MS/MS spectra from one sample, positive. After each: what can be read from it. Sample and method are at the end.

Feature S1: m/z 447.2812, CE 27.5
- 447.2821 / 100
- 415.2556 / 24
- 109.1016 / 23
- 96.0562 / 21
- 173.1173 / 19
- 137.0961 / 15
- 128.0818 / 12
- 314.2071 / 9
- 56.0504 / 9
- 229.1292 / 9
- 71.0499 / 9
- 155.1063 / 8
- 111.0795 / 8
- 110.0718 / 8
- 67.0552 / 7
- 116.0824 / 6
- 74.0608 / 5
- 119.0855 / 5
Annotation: Mass differences fit CH4O to 415.2556. By mass alone: 173.1173 C9H17O3+, 137.0961 C9H13O+, 128.0818 C5H10N3O+, 119.0855 C9H11+, 116.0824 C4H10N3O+, 110.0718 C5H8N3+, 109.1016 C8H13+, 96.0562 C4H6N3+. Formula candidates: C20H39N4O7+ (score 0.17, explains 78%).

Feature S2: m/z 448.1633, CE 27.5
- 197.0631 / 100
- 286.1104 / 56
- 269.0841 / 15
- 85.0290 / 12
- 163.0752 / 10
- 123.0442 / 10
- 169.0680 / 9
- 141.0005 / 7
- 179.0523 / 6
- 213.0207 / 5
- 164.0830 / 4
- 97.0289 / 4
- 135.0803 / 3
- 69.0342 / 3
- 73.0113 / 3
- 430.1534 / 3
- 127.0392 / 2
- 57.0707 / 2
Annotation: Mass differences fit C6H10O5 to 286.1104. By mass alone: 123.0442 C7H7O2+, 85.0290 C4H5O2+. Formula candidates: C19H30NO9S+ (score 0.45, explains 94%).

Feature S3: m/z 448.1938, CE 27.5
- 259.1190 / 100
- 448.1939 / 89 <C19H26N7O6+ (precursor)>
- 302.1247 / 44 <C14H16N5O3+ (C5H10N2O3 lost)>
- 406.1720 / 16 <C18H24N5O6+ (CH2N2 lost)>
- 284.1143 / 9
- 132.0446 / 7 <C8H6NO+>
- 230.0921 / 7 <C12H12N3O2+>
- 301.1396 / 5 <C13H21N2O6+ (C6H5N5 lost)>
- 134.0601 / 4 <C8H8NO+>
- 216.1135 / 4
- 202.0981 / 4
- 111.0558 / 3
- 168.0878 / 3
- 86.0969 / 3
- 242.0932 / 2
- 120.0447 / 1
- 277.1297 / 1
- 362.1779 / 1
Annotation: Tentatively NC1=NC2NCC(CNc3ccc(C(=O)NC(CCC(=O)O)C(=O)O)cc3)NC2C(=O)N1 (C19H25N7O6, [M+H]+).
Possible structures for C19H25N7O6 [M+H]+ (probability): NC1=NC2NCC(CNc3ccc(C(=O)NC(CCC(=O)O)C(=O)O)cc3)NC2C(=O)N1: 0.60; not listed: 0.40

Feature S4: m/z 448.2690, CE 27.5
- 448.2693 / 100 <C25H38NO6+ (precursor)>
- 135.0805 / 44 <C9H11O+>
- 90.0919 / 18 <C4H12NO+>
- 209.1173 / 13 <C12H17O3+>
- 72.0815 / 9 <C4H10N+>
- 58.0661 / 7 <C3H8N+>
- 173.0960 / 4 <C12H13O+>
- 191.1063 / 3 <C12H15O2+>
- 88.0763 / 2 <C4H10NO+>
- 107.0493 / 2 <C7H7O+>
- 102.0918 / 1
- 139.1147 / 1
- 173.9208 / 1
- 198.1283 / 1
- 285.7302 / 1
- 371.1584 / 1
- 371.9262 / 1
Annotation: Best ion formula, uncertain: C25H38NO6+. Likely class: Benzene and substituted derivatives.
Possible structures for C25H38NO6 [M]+ (probability): CC(C)(c1ccc(OCC(O)CO)cc1)c1ccc(OCC(O)C[N+](C)(C)CCO)cc1 (in silico): 0.17; not listed: 0.83

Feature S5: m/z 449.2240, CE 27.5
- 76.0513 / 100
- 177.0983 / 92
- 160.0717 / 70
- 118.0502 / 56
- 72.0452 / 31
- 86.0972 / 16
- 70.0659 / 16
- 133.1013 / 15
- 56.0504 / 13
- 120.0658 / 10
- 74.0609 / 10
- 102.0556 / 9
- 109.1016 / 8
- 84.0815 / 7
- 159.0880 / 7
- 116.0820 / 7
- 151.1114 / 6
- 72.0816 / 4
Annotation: By mass alone: 133.1013 C10H13+, 120.0658 C4H10NO3+, 118.0502 C4H8NO3+, 116.0820 C4H10N3O+, 109.1016 C8H13+, 102.0556 C4H8NO2+, 86.0972 C5H12N+, 84.0815 C5H10N+.

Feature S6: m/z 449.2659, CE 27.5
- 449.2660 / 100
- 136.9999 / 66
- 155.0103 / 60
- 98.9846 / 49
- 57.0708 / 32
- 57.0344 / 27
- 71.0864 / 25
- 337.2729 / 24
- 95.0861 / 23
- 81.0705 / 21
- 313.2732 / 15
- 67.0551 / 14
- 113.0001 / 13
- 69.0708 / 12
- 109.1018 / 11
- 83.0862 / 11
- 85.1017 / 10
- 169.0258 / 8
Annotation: By mass alone: 109.1018 C8H13+, 95.0861 C7H11+, 85.1017 C6H13+, 83.0862 C6H11+, 81.0705 C6H9+. Formula candidates: C22H42O7P+ (score 0.34, explains 65%).

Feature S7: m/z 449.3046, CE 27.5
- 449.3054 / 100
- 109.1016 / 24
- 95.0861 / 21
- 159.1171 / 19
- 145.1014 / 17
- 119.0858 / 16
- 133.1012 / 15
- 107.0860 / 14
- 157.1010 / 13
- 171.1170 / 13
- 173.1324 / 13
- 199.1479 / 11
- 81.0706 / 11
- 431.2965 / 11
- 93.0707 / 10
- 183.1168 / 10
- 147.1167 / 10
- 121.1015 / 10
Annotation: By mass alone: 173.1324 C13H17+, 171.1170 C13H15+, 159.1171 C12H15+, 157.1010 C12H13+, 147.1167 C11H15+, 145.1014 C11H13+, 133.1012 C10H13+, 121.1015 C9H13+, 119.0858 C9H11+, 109.1016 C8H13+, 107.0860 C8H11+, 95.0861 C7H11+, 81.0706 C6H9+.

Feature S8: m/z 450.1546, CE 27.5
- 334.1074 / 100 <C20H16NO4+ (C5H8O3 lost)>
- 450.1580 / 54 <C25H24NO7+ (precursor)>
- 319.0839 / 46 <C19H13NO4+•>
- 360.0862 / 12 <C21H14NO5+ (C4H10O2 lost)>
- 318.0764 / 11 <C19H12NO4+ (C6H12O3 lost)>
- 290.0818 / 6 <C18H12NO3+ (C7H12O4 lost)>
- 304.0596 / 6
- 352.1201 / 1
- 86.0971 / 1
- 331.0853 / 1
Annotation: Ion C25H24NO7+, likely [M+H]+ of C25H23NO7; structure open.

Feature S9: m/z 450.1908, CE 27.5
- 352.1542 / 100 <C21H22NO4+ (C5H6O2 lost)>
- 320.0918 / 95 <C19H14NO4+ (C7H14O2 lost)>
- 450.1922 / 67 <C26H28NO6+ (precursor)>
- 337.1308 / 28 <C20H19NO4+•>
- 336.1225 / 19 <C20H18NO4+ (C6H10O2 lost)>
- 308.1272 / 9
- 322.1070 / 7 <C19H16NO4+ (C7H12O2 lost)>
- 292.0970 / 2
- 418.1629 / 1
Annotation: Ion C26H28NO6+, likely [M]+ of C26H28NO6; structure open.

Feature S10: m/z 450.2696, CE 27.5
- 211.1692 / 100 <C13H23O2+>
- 193.1589 / 59 <C13H21O+>
- 95.0497 / 45 <C6H7O+>
- 99.0810 / 34 <C6H11O+>
- 135.1172 / 30 <C10H15+>
- 137.0963 / 27 <C9H13O+>
- 155.1070 / 20 <C9H15O2+>
- 175.1480 / 17 <C13H19+>
- 133.1012 / 17 <C10H13+>
- 109.1018 / 12 <C8H13+>
- 93.0704 / 9 <C7H9+>
- 119.0858 / 9 <C9H11+>
- 107.0859 / 9 <C8H11+>
- 153.1274 / 8 <C10H17O+>
- 95.0860 / 7 <C7H11+>
- 85.0291 / 7 <C4H5O2+>
- 253.1796 / 7 <C15H25O3+ (C6H15NO6 lost)>
- 271.1906 / 4 <C15H27O4+ (C6H13NO5 lost)>
Annotation: Ion C21H40NO9+, likely [M+NH4]+ of C21H36O9; structure open.

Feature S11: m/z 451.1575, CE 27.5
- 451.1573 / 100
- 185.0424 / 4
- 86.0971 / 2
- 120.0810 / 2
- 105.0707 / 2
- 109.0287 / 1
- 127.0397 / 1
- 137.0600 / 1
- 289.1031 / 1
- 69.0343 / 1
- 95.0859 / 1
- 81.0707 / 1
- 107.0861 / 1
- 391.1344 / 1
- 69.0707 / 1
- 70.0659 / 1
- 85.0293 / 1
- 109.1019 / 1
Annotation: By mass alone: 127.0397 C6H7O3+, 120.0810 C8H10N+, 109.1019 C8H13+, 109.0287 C6H5O2+, 107.0861 C8H11+, 95.0859 C7H11+, 86.0971 C5H12N+.

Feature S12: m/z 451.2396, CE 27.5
- 156.1131 / 100 <C7H14N3O+>
- 451.2395 / 85 <C18H35N4O9+ (precursor)>
- 419.2136 / 50 <C17H31N4O8+ (CH4O lost)>
- 188.1394 / 36 <C8H18N3O2+>
- 69.0455 / 14 <C3H5N2+>
- 96.0561 / 13 <C4H6N3+>
- 140.1183 / 12 <C7H14N3+>
- 138.1026 / 12 <C7H12N3+>
- 150.9910 / 9
- 132.9811 / 8
- 257.1611 / 8 <C11H21N4O3+ (C7H14O6 lost)>
- 180.0657 / 8 <C9H10NO3+>
- 196.1449 / 8 <C10H18N3O+>
- 246.0975 / 7 <C10H16NO6+>
- 88.0763 / 7 <C4H10NO+>
- 202.1083 / 7 <C9H16NO4+>
- 161.0485 / 6
- 114.0554 / 6 <C5H8NO2+>
Annotation: Best ion formula, uncertain: C18H35N4O9+.
Possible structures for C18H34N4O9 [M+H]+ (probability): O=C(O)CN1CCN(CC(=O)O)CCN(C(CO)C(O)CO)CCN(CC(=O)O)CC1: 0.49; not listed: 0.51

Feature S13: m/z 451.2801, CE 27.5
- 451.2799 / 100 <C24H39N2O6+ (precursor)>
- 330.2429 / 25 <C21H32NO2+ (C3H7NO4 lost)>
- 394.2586 / 16 <C22H36NO5+ (C2H3NO lost)>
- 248.1652 / 10 <C15H22NO2+>
- 376.2487 / 9 <C22H34NO4+ (C2H5NO2 lost)>
- 292.2273 / 8 <C18H30NO2+ (C6H9NO4 lost)>
- 260.1639 / 6
- 306.1696 / 5 <C17H24NO4+ (C7H15NO2 lost)>
- 222.1488 / 5 <C13H20NO2+>
- 409.2695 / 5 <C22H37N2O5+ (C2H2O lost)>
- 274.2166 / 4 <C18H28NO+ (C6H11NO5 lost)>
- 178.0869 / 4 <C10H12NO2+>
- 196.0972 / 4 <C10H14NO3+>
- 324.1791 / 4
- 318.2408 / 3
- 358.2367 / 2
- 72.0452 / 2 <C3H6NO+>
- 176.1438 / 2 <C12H18N+>
Annotation: Ion C24H39N2O6+, likely [M+H]+ of C24H38N2O6; structure open.

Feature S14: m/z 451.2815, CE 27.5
- 169.0260 / 100 <C4H10O5P+>
- 113.0002 / 85 <CH6O4P+>
- 339.2893 / 35 <C21H39O3+ (CH5O4P lost)>
- 433.2705 / 20 <C22H42O6P+ (H2O lost)>
- 83.0863 / 18 <C6H11+>
- 69.0708 / 16 <C5H9+>
- 95.0861 / 16 <C7H11+>
- 81.0707 / 12 <C6H9+>
- 97.1015 / 11 <C7H13+>
- 67.0552 / 10 <C5H7+>
- 55.0552 / 9 <C4H7+>
- 109.1017 / 9 <C8H13+>
- 57.0344 / 6 <C3H5O+>
- 93.0704 / 6 <C7H9+>
- 121.1013 / 6 <C9H13+>
- 57.0708 / 5 <C4H9+>
- 135.1170 / 5 <C10H15+>
- 107.0860 / 5 <C8H11+>
Annotation: [M+H]+ of C22H43O7P; a weak lead is CCCCCCCCC=CCCCCCCCC(=O)OCC(O)COP(=O)(O)OC or something close to it.
Possible structures for C22H43O7P [M+H]+ (probability): CCCCCCCCC=CCCCCCCCC(=O)OCC(O)COP(=O)(O)OC: 0.50; CCCCCCCCC=CCCCCCCCC(=O)OC(CO)COP(=O)(O)OC: 0.07; not listed: 0.43

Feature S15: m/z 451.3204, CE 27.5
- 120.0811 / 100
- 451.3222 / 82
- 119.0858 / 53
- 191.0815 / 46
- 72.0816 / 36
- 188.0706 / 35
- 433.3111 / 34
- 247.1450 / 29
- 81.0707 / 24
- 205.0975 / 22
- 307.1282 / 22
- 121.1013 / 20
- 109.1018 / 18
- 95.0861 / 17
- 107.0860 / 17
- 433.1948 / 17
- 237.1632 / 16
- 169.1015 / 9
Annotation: Mass differences fit H2O to 433.3111. By mass alone: 169.1015 C13H13+, 121.1013 C9H13+, 120.0811 C8H10N+, 119.0858 C9H11+, 109.1018 C8H13+, 107.0860 C8H11+, 95.0861 C7H11+.

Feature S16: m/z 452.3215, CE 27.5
- 452.3218 / 100 <C22H46NO8+ (precursor)>
- 290.2690 / 83 <C16H36NO3+ (C6H10O5 lost)>
- 242.2477 / 57 <C15H32NO+>
- 88.0764 / 13 <C4H10NO+>
- 122.0815 / 12 <C4H12NO3+>
- 74.0609 / 8 <C3H8NO+>
- 274.2737 / 7 <C16H36NO2+ (C6H10O6 lost)>
- 118.0865 / 4 <C5H12NO2+>
- 58.0660 / 4 <C3H8N+>
- 56.0504 / 4 <C3H6N+>
- 57.0708 / 2
- 106.0868 / 2
- 71.0866 / 2
- 86.0609 / 2
- 61.0292 / 2
- 272.2590 / 1
- 351.1824 / 1
- 85.0289 / 1
Annotation: Best ion formula, uncertain: C22H46NO8+.

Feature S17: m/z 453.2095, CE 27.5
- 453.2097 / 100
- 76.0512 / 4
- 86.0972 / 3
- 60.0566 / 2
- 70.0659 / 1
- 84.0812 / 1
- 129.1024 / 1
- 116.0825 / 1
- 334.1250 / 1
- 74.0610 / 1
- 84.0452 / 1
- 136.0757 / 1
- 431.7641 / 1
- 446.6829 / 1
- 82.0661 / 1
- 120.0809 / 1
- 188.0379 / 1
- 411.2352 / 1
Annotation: By mass alone: 136.0757 C8H10NO+, 129.1024 C6H13N2O+, 120.0809 C8H10N+, 86.0972 C5H12N+, 84.0812 C5H10N+.

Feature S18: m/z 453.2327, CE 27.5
- 69.0707 / 100 <C5H9+>
- 129.1276 / 47 <C8H17O+>
- 127.0391 / 39 <C6H7O3+>
- 111.1172 / 32 <C8H15+>
- 103.0395 / 28 <C4H7O3+>
- 85.0291 / 24 <C4H5O2+>
- 145.0496 / 14 <C6H9O4+>
- 99.0446 / 9 <C5H7O2+>
- 163.0598 / 9 <C6H11O5+>
- 97.0289 / 8 <C5H5O2+>
- 55.0553 / 8 <C4H7+>
- 109.0289 / 8 <C6H5O2+>
- 307.1017 / 7
- 95.0862 / 5 <C7H11+>
- 69.0341 / 4 <C4H5O+>
- 147.1381 / 4 <C8H19O2+>
- 81.0706 / 4
- 255.2315 / 2
Annotation: Ion C20H37O11+, likely [M+H]+ of C20H36O11; structure open.

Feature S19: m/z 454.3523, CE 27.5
- 454.3512 / 100 <C26H48NO5+ (precursor)>
- 83.0861 / 54 <C6H11+>
- 95.0859 / 54 <C7H11+>
- 280.2632 / 52 <C18H34NO+ (C8H14O4 lost)>
- 81.0706 / 47 <C6H9+>
- 109.1015 / 38 <C8H13+>
- 263.2368 / 34 <C18H31O+ (C8H17NO4 lost)>
- 69.0706 / 32 <C5H9+>
- 67.0551 / 28 <C5H7+>
- 97.1016 / 25 <C7H13+>
- 55.0552 / 20 <C4H7+>
- 121.1015 / 19 <C9H13+>
- 133.1013 / 17 <C10H13+>
- 245.2262 / 17 <C18H29+>
- 57.0708 / 16 <C4H9+>
- 123.1170 / 16 <C9H15+>
- 93.0704 / 15 <C7H9+>
- 111.0806 / 14 <C7H11O+>
Annotation: Ion C26H48NO5+, likely [M+H]+ of C26H47NO5; structure open.

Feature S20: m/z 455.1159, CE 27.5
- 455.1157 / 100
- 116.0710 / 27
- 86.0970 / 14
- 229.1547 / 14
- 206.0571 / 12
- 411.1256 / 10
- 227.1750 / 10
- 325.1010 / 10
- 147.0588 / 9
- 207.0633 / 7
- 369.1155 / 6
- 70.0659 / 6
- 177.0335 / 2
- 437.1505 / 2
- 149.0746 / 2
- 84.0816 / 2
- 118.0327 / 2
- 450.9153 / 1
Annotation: Mass differences fit C3H2O3 to 369.1155. By mass alone: 116.0710 C5H10NO2+, 86.0970 C5H12N+.

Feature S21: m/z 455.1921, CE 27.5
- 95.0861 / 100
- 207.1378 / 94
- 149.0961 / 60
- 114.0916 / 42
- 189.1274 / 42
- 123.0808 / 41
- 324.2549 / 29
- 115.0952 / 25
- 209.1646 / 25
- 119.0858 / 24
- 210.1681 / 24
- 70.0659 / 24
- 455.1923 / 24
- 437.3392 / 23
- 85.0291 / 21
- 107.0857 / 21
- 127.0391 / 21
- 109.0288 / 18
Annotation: By mass alone: 149.0961 C10H13O+, 127.0391 C6H7O3+, 123.0808 C8H11O+, 119.0858 C9H11+, 114.0916 C6H12NO+, 109.0288 C6H5O2+, 107.0857 C8H11+, 95.0861 C7H11+, 85.0291 C4H5O2+. Formula candidates: C23H27N4O6+ (score 0.35, explains 78%).

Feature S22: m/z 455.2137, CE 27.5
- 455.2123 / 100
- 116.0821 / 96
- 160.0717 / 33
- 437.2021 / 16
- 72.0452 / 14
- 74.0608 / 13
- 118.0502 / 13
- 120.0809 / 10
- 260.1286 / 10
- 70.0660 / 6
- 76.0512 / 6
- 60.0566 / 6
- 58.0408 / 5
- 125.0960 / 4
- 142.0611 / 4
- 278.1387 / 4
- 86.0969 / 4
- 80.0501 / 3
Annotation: Formula candidates: C20H31N4O8+ (score 0.63, explains 77%). Top candidate: [M+H]+ of C20H30N4O8. Assuming C20H31N4O8+: fragment formulas: 260.1286 C15H18NO3+, 160.0717 C5H10N3O3+, 142.0611 C5H8N3O2+, 125.0960 C8H13O+, 120.0809 C8H10N+, 118.0502 C4H8NO3+, 116.0821 C4H10N3O+, 74.0608 C3H8NO+, 72.0452 C3H6NO+, 70.0660 C4H8N+.

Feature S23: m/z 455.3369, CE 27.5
- 95.0861 / 100 <C7H11+>
- 85.0291 / 82 <C4H5O2+>
- 293.2839 / 73 <C20H37O+ (C6H10O5 lost)>
- 109.1016 / 68 <C8H13+>
- 81.0706 / 57 <C6H9+>
- 455.3434 / 30
- 97.0290 / 25 <C5H5O2+>
- 123.1171 / 24 <C9H15+>
- 69.0707 / 21 <C5H9+>
- 69.0344 / 20 <C4H5O+>
- 151.1482 / 19 <C11H19+>
- 67.0551 / 19 <C5H7+>
- 83.0863 / 18 <C6H11+>
- 107.0860 / 16 <C8H11+>
- 127.0392 / 14 <C6H7O3+>
- 55.0552 / 14 <C4H7+>
- 93.0705 / 13 <C7H9+>
- 121.1015 / 13 <C9H13+>
Annotation: Best ion formula, uncertain: C26H47O6+.

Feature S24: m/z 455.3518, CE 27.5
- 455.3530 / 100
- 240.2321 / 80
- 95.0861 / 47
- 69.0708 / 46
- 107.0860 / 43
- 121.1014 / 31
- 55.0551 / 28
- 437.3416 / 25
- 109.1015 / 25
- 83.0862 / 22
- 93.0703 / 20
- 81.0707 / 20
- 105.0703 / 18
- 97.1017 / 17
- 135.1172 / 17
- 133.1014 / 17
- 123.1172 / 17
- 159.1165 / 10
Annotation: Mass differences fit H2O to 437.3416. By mass alone: 159.1165 C12H15+, 135.1172 C10H15+, 133.1014 C10H13+, 123.1172 C9H15+, 121.1014 C9H13+, 109.1015 C8H13+, 107.0860 C8H11+, 105.0703 C8H9+, 97.1017 C7H13+, 95.0861 C7H11+, 93.0703 C7H9+, 83.0862 C6H11+.

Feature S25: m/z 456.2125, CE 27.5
- 315.1339 / 100 <C17H19N2O4+ (C7H11NO2 lost)>
- 269.1283 / 85 <C16H17N2O2+ (C8H13NO4 lost)>
- 119.0732 / 68 <C8H9N+•>
- 456.2129 / 56 <C24H30N3O6+ (precursor)>
- 254.1172 / 48 <C16H16NO2+>
- 252.1020 / 30 <C16H14NO2+>
- 86.0971 / 27 <C5H12N+>
- 428.2179 / 20 <C23H30N3O5+ (CO lost)>
- 298.1069 / 18 <C17H16NO4+ (C7H14N2O2 lost)>
- 439.1862 / 13 <C24H27N2O6+ (NH3 lost)>
- 256.0961 / 11
- 383.1985 / 9 <C22H27N2O4+ (C2H3NO2 lost)>
- 134.0602 / 9 <C8H8NO+>
- 127.1120 / 9 <C8H15O+>
- 176.0703 / 8 <C10H10NO2+>
- 280.0969 / 7 <C17H14NO3+ (C7H16N2O3 lost)>
- 70.0660 / 7 <C4H8N+>
- 411.1922 / 7 <C23H27N2O5+ (CH3NO lost)>
Annotation: [M+H]+ of C24H29N3O6; a weak lead is Renieramide, CC(C)CC1NC(=O)C(N)Cc2ccc(O)c(c2)Oc2ccc(cc2)CC(C(=O)O)NC1=O or something close to it.
Possible structures for C24H29N3O6 [M+H]+ (probability): Renieramide, CC(C)CC1NC(=O)C(N)Cc2ccc(O)c(c2)Oc2ccc(cc2)CC(C(=O)O)NC1=O: 0.35; CCC(C)C1NC(=O)C(N)Cc2ccc(O)c(c2)Oc2ccc(cc2)CC(C(=O)O)NC1=O (in silico): 0.07; not listed: 0.58

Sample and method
Species named by the depositors: Astragalus membranaceus
Mass spectrometer: Q Exactive
Project: Reference metabolome of Astragalus membranaceus, several tissues, redundant spectra removed
